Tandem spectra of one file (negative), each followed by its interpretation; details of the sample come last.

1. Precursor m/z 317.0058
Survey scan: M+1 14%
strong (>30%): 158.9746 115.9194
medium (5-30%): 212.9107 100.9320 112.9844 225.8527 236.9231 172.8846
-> Reads as inorganic or metal-containing ion. RT 1896 s. Collision energy 21.5.

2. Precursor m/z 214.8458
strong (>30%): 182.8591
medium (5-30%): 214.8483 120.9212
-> Reads as inorganic or metal-containing ion. A better scan would help confirm this. The spectrum may be mixed. RT 1896 s. Collision energy 21.5.

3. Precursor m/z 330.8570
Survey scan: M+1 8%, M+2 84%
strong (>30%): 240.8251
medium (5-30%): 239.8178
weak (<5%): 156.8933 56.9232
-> Reads as inorganic or metal-containing ion. A better scan would help confirm this. RT 1896 s. Collision energy 21.5.

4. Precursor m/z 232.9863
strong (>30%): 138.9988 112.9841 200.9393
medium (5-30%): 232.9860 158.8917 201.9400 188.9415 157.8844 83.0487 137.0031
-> Reads as inorganic or metal-containing ion. The spectrum may be mixed. RT 1896 s. Collision energy 21.5.

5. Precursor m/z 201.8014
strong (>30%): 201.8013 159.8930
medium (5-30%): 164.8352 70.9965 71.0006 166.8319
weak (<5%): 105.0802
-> Reads as inorganic or metal-containing ion. The spectrum may be mixed. RT 1896 s. Collision energy 21.5.

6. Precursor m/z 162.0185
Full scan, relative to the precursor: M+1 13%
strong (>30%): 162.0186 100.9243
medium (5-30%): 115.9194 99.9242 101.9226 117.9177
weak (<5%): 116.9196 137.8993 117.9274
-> Reads as inorganic or metal-containing ion. RT 1896 s. Collision energy 21.5.

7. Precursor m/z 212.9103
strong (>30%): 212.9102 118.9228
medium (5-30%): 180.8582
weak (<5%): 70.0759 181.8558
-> Reads as inorganic or metal-containing ion. RT 1897 s. Collision energy 21.5.

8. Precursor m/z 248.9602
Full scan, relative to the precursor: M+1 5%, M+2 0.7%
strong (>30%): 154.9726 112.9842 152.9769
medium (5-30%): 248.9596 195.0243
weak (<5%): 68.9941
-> Reads as inorganic or metal-containing ion. RT 1897 s. Collision energy 21.5.

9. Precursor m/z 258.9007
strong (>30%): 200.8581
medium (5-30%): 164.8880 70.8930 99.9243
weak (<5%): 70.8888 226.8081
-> Reads as inorganic or metal-containing ion. A better scan would help confirm this. RT 1898 s. Collision energy 21.5.

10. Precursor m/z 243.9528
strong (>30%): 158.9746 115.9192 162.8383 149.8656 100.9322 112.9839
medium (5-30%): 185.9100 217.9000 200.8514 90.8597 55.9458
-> Reads as inorganic or metal-containing ion. The spectrum may be mixed. RT 1898 s. Collision energy 21.5.

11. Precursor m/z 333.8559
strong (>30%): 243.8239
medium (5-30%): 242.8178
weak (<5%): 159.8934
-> Reads as inorganic or metal-containing ion. A better scan would help confirm this. RT 1899 s. Collision energy 21.5.

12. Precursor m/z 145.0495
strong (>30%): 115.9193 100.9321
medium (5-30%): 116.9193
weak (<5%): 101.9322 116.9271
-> Reads as inorganic or metal-containing ion. The spectrum may be mixed. RT 1899 s. Collision energy 21.5.

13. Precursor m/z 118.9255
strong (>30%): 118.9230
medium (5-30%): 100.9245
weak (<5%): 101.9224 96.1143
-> Reads as inorganic or metal-containing ion. A better scan would help confirm this. The spectrum may be mixed. RT 1899 s. Collision energy 21.5.

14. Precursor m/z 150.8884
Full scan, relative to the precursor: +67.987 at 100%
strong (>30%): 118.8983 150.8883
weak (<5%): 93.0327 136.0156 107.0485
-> Reads as inorganic or metal-containing ion. A better scan would help confirm this. RT 1900 s. Collision energy 21.5.

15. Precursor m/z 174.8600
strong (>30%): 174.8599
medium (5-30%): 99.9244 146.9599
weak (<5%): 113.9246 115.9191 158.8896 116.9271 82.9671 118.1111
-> Reads as inorganic or metal-containing ion. RT 1900 s. Collision energy 21.5.

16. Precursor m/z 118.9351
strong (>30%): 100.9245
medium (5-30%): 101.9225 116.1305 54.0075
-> Reads as inorganic or metal-containing ion. The spectrum may be mixed. RT 1900 s. Collision energy 21.5.

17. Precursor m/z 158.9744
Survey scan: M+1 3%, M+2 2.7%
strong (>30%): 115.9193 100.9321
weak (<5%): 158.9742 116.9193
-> Reads as inorganic or metal-containing ion. RT 1900 s. Collision energy 21.5.

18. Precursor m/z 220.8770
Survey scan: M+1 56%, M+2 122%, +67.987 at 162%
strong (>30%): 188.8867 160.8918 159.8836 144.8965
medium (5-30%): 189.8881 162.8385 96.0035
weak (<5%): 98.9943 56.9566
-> Reads as inorganic or metal-containing ion. RT 1900 s. Collision energy 21.5.

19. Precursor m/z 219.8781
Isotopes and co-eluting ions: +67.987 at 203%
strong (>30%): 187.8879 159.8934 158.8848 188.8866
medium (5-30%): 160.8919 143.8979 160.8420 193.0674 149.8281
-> Reads as inorganic or metal-containing ion. RT 1900 s. Collision energy 21.5.

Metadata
Organism: Solanum lycopersicum
Mass spectrometer: Thermo Q Exactive Plus Orbitrap
Material: roots
Extract: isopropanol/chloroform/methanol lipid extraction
Method: C30 reversed phase, negative mode
Treatment: hypoxia (48 h waterlogging)
Strain: Moneymaker
This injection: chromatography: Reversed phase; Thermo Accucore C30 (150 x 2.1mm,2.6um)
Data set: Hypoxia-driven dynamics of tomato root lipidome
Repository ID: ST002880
